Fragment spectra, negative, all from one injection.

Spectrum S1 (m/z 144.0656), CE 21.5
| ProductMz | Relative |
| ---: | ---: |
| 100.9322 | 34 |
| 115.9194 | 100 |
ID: Reads as inorganic or metal-containing ion. Confidence 0.80. Observed at 397 s.

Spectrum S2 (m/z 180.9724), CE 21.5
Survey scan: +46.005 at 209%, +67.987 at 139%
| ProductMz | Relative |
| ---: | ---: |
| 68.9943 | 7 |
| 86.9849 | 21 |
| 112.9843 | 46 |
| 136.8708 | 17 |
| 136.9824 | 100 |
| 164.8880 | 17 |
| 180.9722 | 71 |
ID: Reads as inorganic or metal-containing ion. Confidence 0.80. Observed at 400 s.

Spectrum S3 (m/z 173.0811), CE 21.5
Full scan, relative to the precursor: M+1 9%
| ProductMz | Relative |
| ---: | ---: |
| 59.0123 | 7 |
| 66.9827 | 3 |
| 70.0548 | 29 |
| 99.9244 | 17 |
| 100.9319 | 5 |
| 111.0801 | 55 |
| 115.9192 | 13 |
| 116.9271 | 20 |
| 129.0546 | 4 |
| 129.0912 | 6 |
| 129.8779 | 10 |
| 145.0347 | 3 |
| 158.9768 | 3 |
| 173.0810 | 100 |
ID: Reads as inorganic or metal-containing ion. This scan alone may not settle the call. Confidence 0.78. Observed at 398 s.

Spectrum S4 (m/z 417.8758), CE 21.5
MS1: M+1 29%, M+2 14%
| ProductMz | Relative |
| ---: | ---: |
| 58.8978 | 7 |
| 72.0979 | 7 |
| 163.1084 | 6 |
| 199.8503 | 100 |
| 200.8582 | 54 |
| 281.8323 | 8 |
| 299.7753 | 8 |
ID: Reads as inorganic or metal-containing ion. Confidence 0.80. Observed at 397 s.

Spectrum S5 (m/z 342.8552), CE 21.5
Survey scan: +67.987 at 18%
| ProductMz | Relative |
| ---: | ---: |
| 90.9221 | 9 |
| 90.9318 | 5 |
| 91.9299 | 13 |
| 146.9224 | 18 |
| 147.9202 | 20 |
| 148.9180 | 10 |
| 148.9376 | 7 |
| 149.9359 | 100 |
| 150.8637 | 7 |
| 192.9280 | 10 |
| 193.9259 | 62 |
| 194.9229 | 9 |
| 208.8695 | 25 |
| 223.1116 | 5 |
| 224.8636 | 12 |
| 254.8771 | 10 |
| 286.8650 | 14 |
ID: Reads as inorganic or metal-containing ion. Confidence 0.80. Observed at 398 s.

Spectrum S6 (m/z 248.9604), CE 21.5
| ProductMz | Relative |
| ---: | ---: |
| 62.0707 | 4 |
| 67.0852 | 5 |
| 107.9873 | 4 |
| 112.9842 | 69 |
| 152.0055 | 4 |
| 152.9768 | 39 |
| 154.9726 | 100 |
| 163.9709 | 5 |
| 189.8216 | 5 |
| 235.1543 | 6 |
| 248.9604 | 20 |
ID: Reads as inorganic or metal-containing ion. Confidence 0.80. Observed at 398 s.

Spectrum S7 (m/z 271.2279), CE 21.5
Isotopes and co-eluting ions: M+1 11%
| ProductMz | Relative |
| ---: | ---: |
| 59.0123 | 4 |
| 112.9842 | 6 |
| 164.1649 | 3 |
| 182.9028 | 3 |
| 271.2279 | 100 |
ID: Ion formula probably C16H31O3-. Observed at 399 s.

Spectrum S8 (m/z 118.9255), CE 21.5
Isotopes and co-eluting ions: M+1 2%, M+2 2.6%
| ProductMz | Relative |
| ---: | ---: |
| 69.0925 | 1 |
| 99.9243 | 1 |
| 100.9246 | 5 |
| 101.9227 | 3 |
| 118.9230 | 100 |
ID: Reads as inorganic or metal-containing ion. Confidence 0.80. Observed at 396 s.

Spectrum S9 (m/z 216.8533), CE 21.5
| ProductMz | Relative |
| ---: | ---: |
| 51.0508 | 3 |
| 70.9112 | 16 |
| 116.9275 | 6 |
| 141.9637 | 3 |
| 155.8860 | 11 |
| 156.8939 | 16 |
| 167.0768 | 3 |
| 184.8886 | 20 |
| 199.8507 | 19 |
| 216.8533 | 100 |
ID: Reads as inorganic or metal-containing ion. Confidence 0.80. Observed at 400 s.

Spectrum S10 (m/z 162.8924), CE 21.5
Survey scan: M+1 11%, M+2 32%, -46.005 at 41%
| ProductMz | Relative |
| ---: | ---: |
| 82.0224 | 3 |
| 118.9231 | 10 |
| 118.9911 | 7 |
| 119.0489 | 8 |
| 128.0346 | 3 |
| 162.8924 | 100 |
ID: Reads as inorganic or metal-containing ion. This scan alone may not settle the call. Confidence 0.78. Observed at 398 s.

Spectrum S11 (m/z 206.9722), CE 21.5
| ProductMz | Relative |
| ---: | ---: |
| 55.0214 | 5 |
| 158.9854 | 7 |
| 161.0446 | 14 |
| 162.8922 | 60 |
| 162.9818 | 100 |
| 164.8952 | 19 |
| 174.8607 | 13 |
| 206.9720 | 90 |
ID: Reads as inorganic or metal-containing ion. Confidence 0.80. The spectrum may be mixed. Observed at 400 s.

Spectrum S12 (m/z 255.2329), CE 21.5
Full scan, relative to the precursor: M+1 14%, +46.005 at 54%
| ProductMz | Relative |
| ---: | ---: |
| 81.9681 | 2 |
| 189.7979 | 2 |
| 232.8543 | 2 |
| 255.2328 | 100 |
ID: Ion formula probably C16H31O2-. Observed at 398 s.

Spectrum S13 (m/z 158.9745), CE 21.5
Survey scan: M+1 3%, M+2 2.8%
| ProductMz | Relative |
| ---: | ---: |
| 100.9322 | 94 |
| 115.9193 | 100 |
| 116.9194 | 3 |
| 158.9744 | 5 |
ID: Reads as inorganic or metal-containing ion. Confidence 0.80. Observed at 399 s.

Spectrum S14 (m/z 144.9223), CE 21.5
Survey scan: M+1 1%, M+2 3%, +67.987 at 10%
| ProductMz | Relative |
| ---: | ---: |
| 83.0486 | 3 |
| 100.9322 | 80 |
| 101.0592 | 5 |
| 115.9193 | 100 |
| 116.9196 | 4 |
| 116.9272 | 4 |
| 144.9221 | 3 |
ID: Reads as inorganic or metal-containing ion. Confidence 0.80. Observed at 398 s.

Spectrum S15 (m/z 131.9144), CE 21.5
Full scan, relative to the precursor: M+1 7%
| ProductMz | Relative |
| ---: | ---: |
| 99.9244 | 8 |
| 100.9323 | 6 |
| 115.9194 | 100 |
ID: Reads as inorganic or metal-containing ion. This scan alone may not settle the call. Confidence 0.78. Observed at 396 s.

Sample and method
Species: Solanum lycopersicum
Instrument: Thermo Q Exactive Plus Orbitrap
Sample: treatment: control (no waterlogging); material: roots; method: C30 reversed phase, negative mode; strain: Moneymaker; extract: isopropanol/chloroform/methanol lipid extraction; chromatography: Reversed phase; Thermo Accucore C30 (150 x 2.1mm,2.6um)
Title: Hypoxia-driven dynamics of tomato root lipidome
